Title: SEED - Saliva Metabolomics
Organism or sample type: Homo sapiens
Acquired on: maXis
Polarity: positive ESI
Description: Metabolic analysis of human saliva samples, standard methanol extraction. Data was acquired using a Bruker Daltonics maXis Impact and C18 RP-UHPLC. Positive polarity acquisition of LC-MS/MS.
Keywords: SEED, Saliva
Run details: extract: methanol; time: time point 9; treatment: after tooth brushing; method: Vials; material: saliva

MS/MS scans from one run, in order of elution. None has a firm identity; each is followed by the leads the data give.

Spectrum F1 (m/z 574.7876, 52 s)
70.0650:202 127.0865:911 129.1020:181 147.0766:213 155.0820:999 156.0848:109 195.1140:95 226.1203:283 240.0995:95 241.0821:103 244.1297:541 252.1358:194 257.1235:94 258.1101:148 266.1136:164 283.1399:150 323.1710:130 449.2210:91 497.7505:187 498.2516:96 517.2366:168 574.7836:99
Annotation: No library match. Formula: undetermined. By mass alone: 70.0650 C4H8N+. Commonly read as 70.0650 (proline immonium), though other structures fit.

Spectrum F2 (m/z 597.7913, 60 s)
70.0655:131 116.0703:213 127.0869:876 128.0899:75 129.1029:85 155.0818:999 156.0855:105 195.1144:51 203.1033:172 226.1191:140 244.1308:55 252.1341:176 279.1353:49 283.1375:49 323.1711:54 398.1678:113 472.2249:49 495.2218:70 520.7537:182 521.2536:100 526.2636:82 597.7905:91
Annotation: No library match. Formula: undetermined. By mass alone: 116.0703 C5H10NO2+, 70.0655 C4H8N+.

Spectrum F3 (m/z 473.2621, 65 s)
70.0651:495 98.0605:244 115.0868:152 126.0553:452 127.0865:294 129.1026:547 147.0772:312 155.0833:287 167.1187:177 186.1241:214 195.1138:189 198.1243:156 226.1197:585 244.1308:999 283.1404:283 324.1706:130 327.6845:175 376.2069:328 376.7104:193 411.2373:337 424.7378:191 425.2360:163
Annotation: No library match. Formula: undetermined. By mass alone: 115.0868 C5H11N2O+, 70.0651 C4H8N+. Commonly read as 70.0651 (proline immonium), though other structures fit.

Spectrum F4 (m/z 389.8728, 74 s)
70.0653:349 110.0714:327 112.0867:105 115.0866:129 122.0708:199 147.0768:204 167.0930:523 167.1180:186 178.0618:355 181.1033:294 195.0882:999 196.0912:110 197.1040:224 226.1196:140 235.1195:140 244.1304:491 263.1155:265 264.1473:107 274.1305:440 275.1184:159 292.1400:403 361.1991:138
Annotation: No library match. Formula: undetermined. By mass alone: 115.0866 C5H11N2O+, 70.0653 C4H8N+. Commonly read as 70.0653 (proline immonium), though other structures fit.

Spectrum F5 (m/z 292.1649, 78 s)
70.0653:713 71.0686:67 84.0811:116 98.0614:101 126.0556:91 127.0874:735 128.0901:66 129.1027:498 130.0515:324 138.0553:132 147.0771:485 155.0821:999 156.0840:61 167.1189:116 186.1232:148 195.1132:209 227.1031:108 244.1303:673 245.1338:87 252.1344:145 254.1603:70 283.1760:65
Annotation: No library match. Formula: undetermined. By mass alone: 84.0811 C5H10N+, 70.0653 C4H8N+. Commonly read as 70.0653 (proline immonium), though other structures fit.

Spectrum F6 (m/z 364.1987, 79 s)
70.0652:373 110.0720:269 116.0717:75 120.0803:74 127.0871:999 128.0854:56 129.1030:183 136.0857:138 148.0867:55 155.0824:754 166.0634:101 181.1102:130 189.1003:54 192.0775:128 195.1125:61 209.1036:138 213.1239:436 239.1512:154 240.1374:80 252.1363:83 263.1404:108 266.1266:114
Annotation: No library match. Formula: undetermined. By mass alone: 116.0717 C5H10NO2+, 70.0652 C4H8N+. Commonly read as 70.0652 (proline immonium), though other structures fit.

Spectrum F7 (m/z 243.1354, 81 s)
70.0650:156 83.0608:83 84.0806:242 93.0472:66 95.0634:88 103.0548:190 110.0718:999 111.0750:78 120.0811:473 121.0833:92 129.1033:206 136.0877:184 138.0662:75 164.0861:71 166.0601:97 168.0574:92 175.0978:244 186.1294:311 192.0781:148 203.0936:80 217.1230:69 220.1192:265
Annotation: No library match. Formula: undetermined. By mass alone: 84.0806 C5H10N+, 70.0650 C4H8N+. Commonly read as 84.0806 (lysine or pipecolate immonium), 70.0650 (proline immonium), though other structures fit.

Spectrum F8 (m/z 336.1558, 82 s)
70.0647:447[C4H8N+] 110.0717:465[C5H8N3+] 116.0706:741[C5H10NO2+] 119.0495:114[C8H7O+] 127.0874:285[C6H11N2O+] 129.1021:340[C6H13N2O+] 130.0496:108[C5H8NO3+] 136.0764:999[C8H10NO+] 137.0782:118 147.0769:252[C5H11N2O3+] 148.0761:98[C9H10NO+] 155.0813:112 162.1038:104[C9H12N3+] 166.0628:132[C7H8N3O2+] 173.0925:696[C7H13N2O3+] 177.1027:100[C10H13N2O+] 193.1010:83[C15H13+] 195.1143:175[C10H15N2O2+] 207.1238:133 235.1205:202 244.1311:368 254.1645:92
Annotation: Likely Tyr-Gly-Pro, NC(Cc1ccc(O)cc1)C(=O)NCC(=O)N1CCCC1C(=O)O or a close isomer (C16H21N3O5, [M+H]+). Class: Carboxylic acids and derivatives. (p = 0.75).
Ranked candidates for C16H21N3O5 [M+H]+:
- Tyr-Gly-Pro, NC(Cc1ccc(O)cc1)C(=O)NCC(=O)N1CCCC1C(=O)O: 75%
- none of these: 25%

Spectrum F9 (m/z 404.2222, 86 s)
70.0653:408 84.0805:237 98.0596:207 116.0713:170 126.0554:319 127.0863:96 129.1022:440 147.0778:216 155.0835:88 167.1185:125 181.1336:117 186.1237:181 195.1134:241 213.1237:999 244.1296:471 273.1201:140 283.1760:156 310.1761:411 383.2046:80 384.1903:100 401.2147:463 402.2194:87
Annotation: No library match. Formula: undetermined. By mass alone: 116.0713 C5H10NO2+, 84.0805 C5H10N+, 70.0653 C4H8N+. Commonly read as 84.0805 (lysine or pipecolate immonium), 70.0653 (proline immonium), though other structures fit.

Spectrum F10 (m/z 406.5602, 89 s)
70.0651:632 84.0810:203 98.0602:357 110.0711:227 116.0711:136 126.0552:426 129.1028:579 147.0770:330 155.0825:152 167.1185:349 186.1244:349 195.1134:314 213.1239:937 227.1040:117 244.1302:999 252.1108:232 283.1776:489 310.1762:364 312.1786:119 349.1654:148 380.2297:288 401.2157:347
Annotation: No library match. Formula: undetermined. By mass alone: 116.0711 C5H10NO2+, 84.0810 C5H10N+, 70.0651 C4H8N+. Commonly read as 84.0810 (lysine or pipecolate immonium), 70.0651 (proline immonium), though other structures fit.

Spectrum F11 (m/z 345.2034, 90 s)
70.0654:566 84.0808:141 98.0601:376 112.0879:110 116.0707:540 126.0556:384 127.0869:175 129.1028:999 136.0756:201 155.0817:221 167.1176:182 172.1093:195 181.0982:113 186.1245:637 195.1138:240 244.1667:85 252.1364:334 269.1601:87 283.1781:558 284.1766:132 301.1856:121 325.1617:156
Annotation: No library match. Formula candidates: C16H29N2O6+, score 0.11. By mass alone: 116.0707 C5H10NO2+, 84.0808 C5H10N+, 70.0654 C4H8N+. Commonly read as 70.0654 (proline immonium), though other structures fit.

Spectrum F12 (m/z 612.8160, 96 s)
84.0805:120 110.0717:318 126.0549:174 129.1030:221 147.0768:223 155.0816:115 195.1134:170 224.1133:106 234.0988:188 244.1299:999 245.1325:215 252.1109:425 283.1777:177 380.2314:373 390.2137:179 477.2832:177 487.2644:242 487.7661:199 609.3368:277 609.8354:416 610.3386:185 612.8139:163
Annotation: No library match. Formula: undetermined. By mass alone: 84.0805 C5H10N+.

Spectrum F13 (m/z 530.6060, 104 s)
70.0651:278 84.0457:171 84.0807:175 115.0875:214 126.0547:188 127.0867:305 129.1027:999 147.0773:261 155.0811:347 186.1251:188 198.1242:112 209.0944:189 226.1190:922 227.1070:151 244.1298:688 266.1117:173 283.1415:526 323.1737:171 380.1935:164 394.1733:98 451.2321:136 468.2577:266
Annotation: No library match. Formula: undetermined. By mass alone: 115.0875 C5H11N2O+, 84.0807 C5H10N+, 84.0457 C4H6NO+, 70.0651 C4H8N+. Commonly read as 84.0807 (lysine or pipecolate immonium), 84.0457 (glutamate or glutamine fragment), 70.0651 (proline immonium), though other structures fit.

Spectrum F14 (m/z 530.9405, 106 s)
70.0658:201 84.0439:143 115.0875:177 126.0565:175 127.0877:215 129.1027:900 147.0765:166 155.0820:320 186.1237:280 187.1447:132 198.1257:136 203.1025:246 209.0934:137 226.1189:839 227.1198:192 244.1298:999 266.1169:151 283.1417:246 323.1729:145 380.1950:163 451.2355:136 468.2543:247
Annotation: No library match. Formula: undetermined. By mass alone: 115.0875 C5H11N2O+, 70.0658 C4H8N+. Commonly read as 70.0658 (proline immonium), though other structures fit.

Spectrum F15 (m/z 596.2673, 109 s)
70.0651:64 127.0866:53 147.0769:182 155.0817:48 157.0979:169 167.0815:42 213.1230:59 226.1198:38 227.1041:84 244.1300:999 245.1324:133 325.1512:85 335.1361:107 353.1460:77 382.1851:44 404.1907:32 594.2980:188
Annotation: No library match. Formula candidates: C24H42N3O14+, score 0.36. By mass alone: 70.0651 C4H8N+.

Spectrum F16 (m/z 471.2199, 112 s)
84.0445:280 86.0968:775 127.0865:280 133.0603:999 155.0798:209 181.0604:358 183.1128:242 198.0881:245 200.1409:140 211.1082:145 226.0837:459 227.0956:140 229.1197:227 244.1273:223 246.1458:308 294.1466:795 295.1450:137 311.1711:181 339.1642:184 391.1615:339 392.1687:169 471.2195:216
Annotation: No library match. Formula: undetermined. By mass alone: 86.0968 C5H12N+. Commonly read as 86.0968 (leucine or isoleucine immonium), though other structures fit.

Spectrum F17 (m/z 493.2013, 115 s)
70.0660:123[C4H8N+] 110.0706:82 127.0869:358[C6H11N2O+] 155.0430:76 155.0829:240 220.0679:86 226.1189:89 244.1292:122 248.0648:286 266.0738:215 277.1899:106 333.1528:488 334.1595:71 361.1471:112 378.1781:143 379.1586:197 380.1612:71 404.1913:999 405.1960:197 476.1754:469[C19H27N5NaO8+] 477.1735:122[C18H26N6NaO8+] 493.2022:956
Annotation: Ion C19H30N6NaO8+, likely [M+Na]+ of C19H30N6O8; structure open. This ion alone may not settle the call. (p = 0.79)

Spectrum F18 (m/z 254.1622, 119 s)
87.0450:30 89.0599:999 98.0609:42[C5H8NO+] 110.0720:51[C5H8N3+] 125.0706:56[C6H9N2O+] 133.0866:487 151.0968:89[C7H11N4+] 167.1182:68[C9H15N2O+] 177.1124:75 195.1141:184[C10H15N2O2+] 239.1497:101
Annotation: [M+H]+ of C11H19N5O2; a weak lead is Verpacamide A, NC(N)=NCCCC1NC(=O)C2CCCN2C1=O or something close to it. This scan alone may not settle the call. (p = 0.54).
Ranked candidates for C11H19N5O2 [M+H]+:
- Verpacamide A, NC(N)=NCCCC1NC(=O)C2CCCN2C1=O: 54%
- none of these: 46%

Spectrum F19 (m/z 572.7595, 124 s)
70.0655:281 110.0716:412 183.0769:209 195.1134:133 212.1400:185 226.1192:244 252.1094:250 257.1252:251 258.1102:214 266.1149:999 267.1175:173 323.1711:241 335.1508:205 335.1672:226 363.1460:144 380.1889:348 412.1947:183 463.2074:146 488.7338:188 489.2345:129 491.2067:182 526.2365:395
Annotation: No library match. Formula: undetermined. By mass alone: 70.0655 C4H8N+. Commonly read as 70.0655 (proline immonium), though other structures fit.

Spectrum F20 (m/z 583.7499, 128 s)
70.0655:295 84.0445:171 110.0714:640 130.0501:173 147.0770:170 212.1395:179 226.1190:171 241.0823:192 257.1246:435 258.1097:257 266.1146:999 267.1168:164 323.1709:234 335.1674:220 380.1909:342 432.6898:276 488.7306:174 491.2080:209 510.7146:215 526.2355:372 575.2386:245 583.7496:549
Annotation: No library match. Formula: undetermined. By mass alone: 70.0655 C4H8N+. Commonly read as 70.0655 (proline immonium), though other structures fit.

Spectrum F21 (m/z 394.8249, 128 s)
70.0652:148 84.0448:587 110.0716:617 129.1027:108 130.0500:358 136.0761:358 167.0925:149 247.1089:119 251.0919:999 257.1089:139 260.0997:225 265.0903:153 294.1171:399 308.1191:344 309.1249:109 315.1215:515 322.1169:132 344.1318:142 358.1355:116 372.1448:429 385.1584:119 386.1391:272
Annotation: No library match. Formula: undetermined. By mass alone: 70.0652 C4H8N+.

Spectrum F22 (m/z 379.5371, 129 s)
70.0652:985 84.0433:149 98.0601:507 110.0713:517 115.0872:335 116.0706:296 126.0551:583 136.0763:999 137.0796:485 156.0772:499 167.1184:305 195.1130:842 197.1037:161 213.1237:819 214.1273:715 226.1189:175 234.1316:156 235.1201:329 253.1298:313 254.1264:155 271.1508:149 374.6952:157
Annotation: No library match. Formula: undetermined. By mass alone: 116.0706 C5H10NO2+, 115.0872 C5H11N2O+, 70.0652 C4H8N+. Commonly read as 70.0652 (proline immonium), though other structures fit.
